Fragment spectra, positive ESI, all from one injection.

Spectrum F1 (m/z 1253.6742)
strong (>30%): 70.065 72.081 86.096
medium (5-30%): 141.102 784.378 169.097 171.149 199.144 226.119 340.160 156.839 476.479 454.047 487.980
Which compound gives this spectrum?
Small ions: 171.149 C9H19N2O+, 169.097 C8H13N2O2+, 141.102 C7H13N2O+, 86.096 C5H12N+, 72.081 C4H10N+, 70.065 C4H8N+. Possible markers: 86.096 (leucine or isoleucine immonium), 70.065 (proline immonium). tR 4.1 min.

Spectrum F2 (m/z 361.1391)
strong (>30%): 70.065 [C4H8N+] 284.092 [C16H14NO4+] 326.101 [C18H16NO5+] 256.096 [C15H14NO3+] 103.054 [C8H7+] 301.118 [C16H17N2O4+] 107.049 [C7H7O+] 308.091 [C18H14NO4+] 258.112 [C15H16NO3+]
medium (5-30%): 131.049 [C9H7O+] 212.107 [C14H14NO+] 86.096 [C5H12N+] 283.107 [C16H15N2O3+] 298.107 [C17H16NO4+]
What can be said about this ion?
C18H21N2O6+; most likely C18H20N2O6 as [M+H]+. No structure assigned. A better scan would help confirm this. Confidence 0.79. tR 4.2 min.
Possible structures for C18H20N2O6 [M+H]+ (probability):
  CC1=C(CCC(=O)O)C(=Cc2[nH]c(C=O)c(C)c2CCC(=O)O)NC1=O (in silico), p=7%
  Cc1c(-c2[nH]c(C=O)c(CCC(=O)O)c2C)[nH]c(C=O)c1CCC(=O)O (in silico), p=3%
  Cc1c(C=O)[nH]c(-c2[nH]c(C=O)c(C)c2CCC(=O)O)c1CCC(=O)O (in silico), p=3%
  not listed, p=87%

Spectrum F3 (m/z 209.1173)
strong (>30%): 131.085 [C10H11+] 149.096 [C10H13O+] 209.117 [C12H17O3+ (precursor)] 107.085 [C8H11+] 93.070 [C7H9+] 79.054 [C6H7+] 191.106 [C12H15O2+] 145.101 [C11H13+] 163.112 [C11H15O+] 121.065 [C8H9O+] 121.101
medium (5-30%): 105.070 [C8H9+] 71.049 [C4H7O+] 107.049 [C7H7O+]
What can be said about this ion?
Tentatively 12-hydroxyjasmonic acid, O=C(O)CC1CCC(=O)C1CC=CCCO or a related isomer (C12H18O4, [M+H-H2O]+). Confidence 0.64. tR 4.2 min.
Possible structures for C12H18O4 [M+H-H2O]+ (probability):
  12-hydroxyjasmonic acid, O=C(O)CC1CCC(=O)C1CC=CCCO, p=23%
  4'-hydroxyjasmonic acid, CC(O)C=CCC1C(=O)CCC1CC(=O)O, p=6%
  not listed, p=71%

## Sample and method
Organism: Mus musculus
Mass spectrometer: Q Exactive
Study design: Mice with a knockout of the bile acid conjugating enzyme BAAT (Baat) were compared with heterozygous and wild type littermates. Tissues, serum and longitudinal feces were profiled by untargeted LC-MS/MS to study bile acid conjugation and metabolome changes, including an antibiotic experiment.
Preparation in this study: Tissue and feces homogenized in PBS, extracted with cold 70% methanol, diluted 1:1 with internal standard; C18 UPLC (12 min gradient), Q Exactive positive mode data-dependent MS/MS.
Extract: 70% methanol
Material: feces
Genotype: Baat knockout
Data set: BAAT knockout mouse metabolome
